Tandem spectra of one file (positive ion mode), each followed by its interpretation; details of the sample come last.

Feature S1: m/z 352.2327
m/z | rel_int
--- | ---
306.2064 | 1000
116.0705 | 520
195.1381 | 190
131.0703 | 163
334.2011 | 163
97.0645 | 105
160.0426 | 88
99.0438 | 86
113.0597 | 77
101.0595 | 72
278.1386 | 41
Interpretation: Composition C16H34NO7+; not identified further. This scan alone may not settle the call. It comes off at 176 s.

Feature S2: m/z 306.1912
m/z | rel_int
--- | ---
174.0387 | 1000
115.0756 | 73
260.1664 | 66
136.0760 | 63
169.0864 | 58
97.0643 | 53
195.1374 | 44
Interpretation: By mass alone: 115.0756 C6H11O2+. It comes off at 178 s.

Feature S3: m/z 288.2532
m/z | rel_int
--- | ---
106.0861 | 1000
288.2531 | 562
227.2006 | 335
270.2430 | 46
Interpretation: [M+H]+ of C16H33NO3; probably Lauryl diethanolamide, CCCCCCCCCCCC(=O)N(CCO)CCO or a near isomer. Class: Fatty Acyls. Confidence 0.83. It comes off at 179 s.
Chance of each structure for C16H33NO3 [M+H]+: Lauryl diethanolamide, CCCCCCCCCCCC(=O)N(CCO)CCO: 43%; none of these: 57%
Annotated peaks: 106.0861 C4H12NO2+; 227.2006 C14H27O2+; 270.2430 C16H32NO2+; 288.2531 precursor

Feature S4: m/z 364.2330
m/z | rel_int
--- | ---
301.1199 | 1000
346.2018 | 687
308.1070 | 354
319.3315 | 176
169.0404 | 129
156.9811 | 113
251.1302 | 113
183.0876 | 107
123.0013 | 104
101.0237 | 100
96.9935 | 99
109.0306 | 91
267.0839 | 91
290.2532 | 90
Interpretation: Composition C17H34NO7+; not identified further. This scan alone may not settle the call. Some main peaks are unassigned, so the spectrum may be mixed. It comes off at 181 s.

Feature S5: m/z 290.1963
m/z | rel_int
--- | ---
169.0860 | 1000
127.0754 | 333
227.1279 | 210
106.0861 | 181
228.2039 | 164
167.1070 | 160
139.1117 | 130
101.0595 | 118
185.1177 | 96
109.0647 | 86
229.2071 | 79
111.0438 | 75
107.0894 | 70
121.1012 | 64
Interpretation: Ion C14H28NO5+, likely [M+NH4]+ of C14H24O5; structure open. It comes off at 190 s.

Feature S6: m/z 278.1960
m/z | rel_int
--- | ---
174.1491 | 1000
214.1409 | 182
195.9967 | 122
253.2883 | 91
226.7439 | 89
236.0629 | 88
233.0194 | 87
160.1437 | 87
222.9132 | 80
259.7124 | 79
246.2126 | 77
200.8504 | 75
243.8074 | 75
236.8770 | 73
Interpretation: By mass alone: 174.1491 C9H20NO2+, 160.1437 C7H18N3O+. It comes off at 195 s.

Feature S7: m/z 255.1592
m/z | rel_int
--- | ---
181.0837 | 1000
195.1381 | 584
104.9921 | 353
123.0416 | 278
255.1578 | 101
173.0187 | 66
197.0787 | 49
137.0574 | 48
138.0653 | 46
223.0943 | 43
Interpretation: Composition C14H23O4+; not identified further. This scan alone may not settle the call. It comes off at 196 s.

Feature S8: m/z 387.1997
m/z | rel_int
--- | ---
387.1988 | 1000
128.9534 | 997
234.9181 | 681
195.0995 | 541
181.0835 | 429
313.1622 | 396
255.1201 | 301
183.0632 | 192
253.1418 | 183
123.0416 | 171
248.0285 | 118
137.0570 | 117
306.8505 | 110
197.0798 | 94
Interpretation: Ion C17H32NaO8+, likely [M+Na]+ of C17H32O8; structure open. This scan alone may not settle the call. Confidence 0.71. It comes off at 204 s.
Annotated peaks: 123.0416 C5H8NaO2+; 137.0570 C6H10NaO2+; 181.0835 C8H14NaO3+; 183.0632 C7H12NaO4+; 195.0995 C9H16NaO3+; 253.1418 C12H22NaO4+; 255.1201 C11H20NaO5+; 313.1622 C14H26NaO6+; 387.1988 precursor

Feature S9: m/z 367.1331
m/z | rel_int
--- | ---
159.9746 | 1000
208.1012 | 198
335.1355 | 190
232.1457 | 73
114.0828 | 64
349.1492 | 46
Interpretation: Composition C17H23N2O5S+; not identified further. This scan alone may not settle the call. Some main peaks are unassigned, so the spectrum may be mixed. It comes off at 210 s.

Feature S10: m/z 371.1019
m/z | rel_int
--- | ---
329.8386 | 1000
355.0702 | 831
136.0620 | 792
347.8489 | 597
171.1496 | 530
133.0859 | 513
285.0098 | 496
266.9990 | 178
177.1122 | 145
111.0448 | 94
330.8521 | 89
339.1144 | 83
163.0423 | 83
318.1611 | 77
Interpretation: Likely siloxane background ion. Confidence 0.95. It comes off at 220 s.

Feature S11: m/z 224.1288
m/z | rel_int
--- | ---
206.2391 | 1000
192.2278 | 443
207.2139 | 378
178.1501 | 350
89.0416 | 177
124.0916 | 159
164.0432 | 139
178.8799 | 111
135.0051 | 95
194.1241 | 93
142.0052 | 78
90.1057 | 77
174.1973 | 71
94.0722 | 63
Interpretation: Ion formula probably C12H18NO3+. This scan alone may not settle the call. Some main peaks are unassigned, so the spectrum may be mixed. It comes off at 225 s.

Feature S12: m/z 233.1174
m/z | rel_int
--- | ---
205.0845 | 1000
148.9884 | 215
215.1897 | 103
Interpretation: Composition C14H17O3+; not identified further. This scan alone may not settle the call. It comes off at 233 s.

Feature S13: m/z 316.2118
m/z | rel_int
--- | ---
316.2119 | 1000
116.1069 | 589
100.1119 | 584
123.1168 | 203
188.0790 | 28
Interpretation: Ion formula probably C16H30NO5+. This scan alone may not settle the call. Confidence 0.69. It comes off at 233 s.
Annotated peaks: 100.1119 C6H14N+; 116.1069 C6H14NO+; 123.1168 C9H15+; 316.2119 precursor

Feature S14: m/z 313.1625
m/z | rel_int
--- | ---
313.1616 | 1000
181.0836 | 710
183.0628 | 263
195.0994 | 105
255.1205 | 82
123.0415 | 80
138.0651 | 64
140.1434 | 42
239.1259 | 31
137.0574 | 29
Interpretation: Ion C14H26NaO6+, likely [M+Na]+ of C14H26O6; structure open. Confidence 0.88. It comes off at 237 s.
Annotated peaks: 123.0415 C5H8NaO2+; 137.0574 C6H10NaO2+; 181.0836 C8H14NaO3+; 183.0628 C7H12NaO4+; 195.0994 C9H16NaO3+; 239.1259 C11H20NaO4+; 255.1205 C11H20NaO5+; 313.1616 precursor

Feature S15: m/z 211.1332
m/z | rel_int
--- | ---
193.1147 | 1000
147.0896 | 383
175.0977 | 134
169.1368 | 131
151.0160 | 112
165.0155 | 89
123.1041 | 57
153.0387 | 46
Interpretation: Composition C12H19O3+; not identified further. This scan alone may not settle the call. Some main peaks are unassigned, so the spectrum may be mixed. It comes off at 240 s.

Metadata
Species: Homo sapiens
Instrument: LTQ Orbitrap Velos
Treatment: icMERS-CoV infection
Method: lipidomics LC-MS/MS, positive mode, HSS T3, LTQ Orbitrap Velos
Material: primary lung fibroblasts
Time: 36 h
Title: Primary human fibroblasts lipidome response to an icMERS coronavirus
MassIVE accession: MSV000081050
